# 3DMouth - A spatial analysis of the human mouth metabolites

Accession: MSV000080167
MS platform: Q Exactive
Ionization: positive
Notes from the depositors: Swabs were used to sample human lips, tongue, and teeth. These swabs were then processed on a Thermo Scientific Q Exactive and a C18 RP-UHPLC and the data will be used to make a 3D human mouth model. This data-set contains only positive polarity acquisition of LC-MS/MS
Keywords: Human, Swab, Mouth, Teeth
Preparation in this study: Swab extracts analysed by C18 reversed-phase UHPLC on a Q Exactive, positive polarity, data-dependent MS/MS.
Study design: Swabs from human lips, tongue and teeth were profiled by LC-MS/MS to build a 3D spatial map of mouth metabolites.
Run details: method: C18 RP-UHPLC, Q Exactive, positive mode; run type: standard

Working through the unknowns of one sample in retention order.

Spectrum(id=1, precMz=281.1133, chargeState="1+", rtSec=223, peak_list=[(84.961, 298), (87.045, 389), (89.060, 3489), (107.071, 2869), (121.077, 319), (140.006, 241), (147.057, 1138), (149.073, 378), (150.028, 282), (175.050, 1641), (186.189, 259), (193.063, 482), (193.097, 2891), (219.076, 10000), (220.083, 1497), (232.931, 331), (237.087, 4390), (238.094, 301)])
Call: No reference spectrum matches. Ranked ion formulas (unconfirmed): C13H17N2O5+ (score 0.53, explains 85%). If right, neutral C13H16N2O5, [M+H]+. Assuming C13H17N2O5+: assigned ions: 237.087 C11H13N2O4+, 219.076 C11H11N2O3+, 193.097 C10H13N2O2+, 193.063 C9H9N2O3+, 175.050 C9H7N2O2+, 147.057 C8H7N2O+, 107.071 C4H11O3+, 89.060 C4H9O2+.

Spectrum(id=2, precMz=433.2074, chargeState="1+", rtSec=223, peak_list=[(83.050, 748, "C5H7O+"), (101.060, 215), (111.044, 1498, "C6H7O2+"), (113.060, 224), (127.075, 445, "C7H11O2+"), (129.055, 482, "C6H9O3+"), (155.070, 10000, "C8H11O3+"), (156.074, 1055), (173.081, 2169, "C8H13O4+"), (174.084, 238), (199.096, 175), (217.107, 1609, "C10H17O5+"), (218.110, 220), (261.133, 217), (345.154, 227), (389.180, 848, "C18H29O9+ (loss of C2H4O)"), (390.184, 214), (433.207, 3110, "C20H33O10+ precursor")])
Call: Tentatively 1,4,7,14,17,20-hexaoxacyclohexacosane-8,13,21,26-tetrone, O=C1CCCCC(=O)OCCOCCOC(=O)CCCCC(=O)OCCOCCO1 (C20H32O10, [M+H]+). Class: Carboxylic acids and derivatives. (p = 0.67).
Chance of each structure for C20H32O10 [M+H]+: 1,4,7,14,17,20-hexaoxacyclohexacosane-8,13,21,26-tetrone, O=C1CCCCC(=O)OCCOCCOC(=O)CCCCC(=O)OCCOCCO1 67%; other 33%

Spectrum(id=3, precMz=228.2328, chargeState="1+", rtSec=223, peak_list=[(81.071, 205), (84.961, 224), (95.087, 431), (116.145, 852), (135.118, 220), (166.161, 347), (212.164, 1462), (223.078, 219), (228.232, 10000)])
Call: Likely formula C14H29NO ([M+H]+, ion C14H30NO+).

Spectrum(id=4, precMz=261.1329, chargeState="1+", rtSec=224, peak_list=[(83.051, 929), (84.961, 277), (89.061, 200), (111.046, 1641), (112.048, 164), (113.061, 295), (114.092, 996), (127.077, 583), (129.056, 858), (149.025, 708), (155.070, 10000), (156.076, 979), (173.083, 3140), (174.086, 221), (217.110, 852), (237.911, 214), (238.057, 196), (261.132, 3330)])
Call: Probably not a sample metabolite as such: magnesium adduct ion, MgC12H19N3O2+. (p = 0.65)

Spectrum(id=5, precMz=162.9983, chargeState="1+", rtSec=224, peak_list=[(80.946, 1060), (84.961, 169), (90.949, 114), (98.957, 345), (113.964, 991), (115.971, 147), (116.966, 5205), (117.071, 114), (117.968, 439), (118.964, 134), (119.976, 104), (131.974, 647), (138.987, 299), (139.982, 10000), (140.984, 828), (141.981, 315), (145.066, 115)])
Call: Likely inorganic or metal-containing ion. (p = 0.80)

Spectrum(id=6, precMz=406.2061, chargeState="1+", rtSec=225, peak_list=[(79.071, 470), (111.045, 1332, "C6H7O2+"), (129.092, 470, "C7H13O2+"), (155.070, 8345, "C8H11O3+"), (173.083, 2986, "C8H13O4+"), (217.108, 1367, "C10H17O5+"), (336.703, 461), (389.180, 10000, "C18H29O9+ (loss of NH3)"), (390.192, 1819)])
Call: Tentatively 1,4,7,14,17-pentaoxacyclotricosane-8,13,18,23-tetrone, O=C1CCCCC(=O)OCCOC(=O)CCCCC(=O)OCCOCCO1 or a related isomer (C18H28O9, [M+NH4]+). Class: Carboxylic acids and derivatives. (p = 0.53).
Chance of each structure for C18H28O9 [M+NH4]+: 1,4,7,14,17-pentaoxacyclotricosane-8,13,18,23-tetrone, O=C1CCCCC(=O)OCCOC(=O)CCCCC(=O)OCCOCCO1 38%; other 62%

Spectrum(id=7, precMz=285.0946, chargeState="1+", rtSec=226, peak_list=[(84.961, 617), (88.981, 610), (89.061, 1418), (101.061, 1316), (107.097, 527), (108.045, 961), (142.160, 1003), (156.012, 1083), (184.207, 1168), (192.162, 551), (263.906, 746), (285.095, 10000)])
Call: Tentative composition C11H18NaO7+. Another ion of the same compound would help confirm this.

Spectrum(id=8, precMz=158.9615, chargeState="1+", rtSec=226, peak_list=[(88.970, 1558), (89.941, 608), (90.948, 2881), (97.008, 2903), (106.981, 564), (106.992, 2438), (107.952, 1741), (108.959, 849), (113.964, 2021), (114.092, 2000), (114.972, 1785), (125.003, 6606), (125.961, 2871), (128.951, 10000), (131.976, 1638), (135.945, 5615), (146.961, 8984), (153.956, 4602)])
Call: Likely inorganic or metal-containing ion. (p = 0.80)
